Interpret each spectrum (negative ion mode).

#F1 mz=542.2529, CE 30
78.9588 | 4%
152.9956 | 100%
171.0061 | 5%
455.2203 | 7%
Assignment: A weak lead: LPS 20:5, C26H42NO9P, [M-H]-. Confidence 0.51. Retention 1.3 min.
Peaks:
  455.2203 C23H36O7P- (C3H5NO2 lost)
  171.0061 C3H8O6P-
  152.9956 C3H6O5P-
  78.9588 O3P-

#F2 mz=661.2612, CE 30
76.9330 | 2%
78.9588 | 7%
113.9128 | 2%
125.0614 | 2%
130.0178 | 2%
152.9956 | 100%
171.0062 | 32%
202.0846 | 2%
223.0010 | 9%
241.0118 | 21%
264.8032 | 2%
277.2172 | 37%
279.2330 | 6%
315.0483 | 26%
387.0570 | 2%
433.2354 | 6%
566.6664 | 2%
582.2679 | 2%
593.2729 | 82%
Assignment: Probably LPI 18:3, C27H47O12P, as [M-H+HCOONa]-. This ion alone may not settle the call. Confidence 0.87. Retention 1.3 min.
Peaks:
  279.2330 C18H31O2-
  277.2172 C18H29O2-
  78.9588 O3P-

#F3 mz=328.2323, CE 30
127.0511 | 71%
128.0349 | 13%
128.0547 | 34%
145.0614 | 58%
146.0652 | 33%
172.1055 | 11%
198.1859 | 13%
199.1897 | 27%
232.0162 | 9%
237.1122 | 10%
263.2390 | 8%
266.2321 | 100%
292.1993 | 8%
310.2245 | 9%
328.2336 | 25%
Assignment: Ion formula C17H31N2O4-; adduct and structure open. The selected precursor is its M+1 isotope peak. Retention 1.3 min.

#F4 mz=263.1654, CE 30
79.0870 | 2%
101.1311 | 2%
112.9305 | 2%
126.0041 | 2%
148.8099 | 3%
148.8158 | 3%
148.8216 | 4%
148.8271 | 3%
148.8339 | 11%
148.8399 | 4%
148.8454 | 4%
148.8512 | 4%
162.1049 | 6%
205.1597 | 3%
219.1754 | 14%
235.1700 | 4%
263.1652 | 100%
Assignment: Ion C16H23O3-, likely [M-H]- of C16H24O3; structure open. Retention 1.3 min.

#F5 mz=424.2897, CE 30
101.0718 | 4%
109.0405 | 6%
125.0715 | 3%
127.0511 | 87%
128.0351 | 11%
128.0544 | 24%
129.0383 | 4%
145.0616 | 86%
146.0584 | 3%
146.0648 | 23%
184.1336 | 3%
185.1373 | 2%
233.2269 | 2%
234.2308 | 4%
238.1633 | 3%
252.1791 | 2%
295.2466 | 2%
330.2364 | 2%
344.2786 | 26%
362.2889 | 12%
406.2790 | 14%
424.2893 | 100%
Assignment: Ion C23H39N2O5-, likely [M-H]- of C23H40N2O5; structure open. Class: Carboxylic acids and derivatives. The selected precursor is its M+1 isotope peak. Confidence 0.92. Retention 1.3 min.

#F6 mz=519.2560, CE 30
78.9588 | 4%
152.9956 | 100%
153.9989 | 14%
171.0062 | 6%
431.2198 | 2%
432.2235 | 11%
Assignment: Probably LPS 18:3, C24H42NO9P, as [M-H]-. The selected precursor is its M+1 isotope peak. Confidence 0.89. Retention 1.3 min.

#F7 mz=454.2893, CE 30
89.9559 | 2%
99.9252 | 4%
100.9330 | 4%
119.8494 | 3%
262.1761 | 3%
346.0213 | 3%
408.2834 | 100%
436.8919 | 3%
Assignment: Ion formula C25H41O7-; adduct and structure open. The selected precursor is its M+1 isotope peak. Retention 1.3 min.

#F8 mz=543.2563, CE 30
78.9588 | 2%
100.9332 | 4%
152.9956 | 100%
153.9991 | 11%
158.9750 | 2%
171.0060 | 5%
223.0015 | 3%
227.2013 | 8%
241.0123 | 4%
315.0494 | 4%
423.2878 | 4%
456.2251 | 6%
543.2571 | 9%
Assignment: Probably LPS 20:5, C26H42NO9P, as [M-H]-. The selected precursor is its M+1 isotope peak. Confidence 0.78. Retention 1.3 min.

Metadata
Organism: Helicoverpa armigera
MS platform: Thermo Fusion Tribrid Orbitrap
Time: early response (0.5-6 h)
Material: whole larvae
Treatment: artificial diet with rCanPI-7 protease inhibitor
Medium: artificial diet
Method: negative mode
Sample: sample source: Early
Study: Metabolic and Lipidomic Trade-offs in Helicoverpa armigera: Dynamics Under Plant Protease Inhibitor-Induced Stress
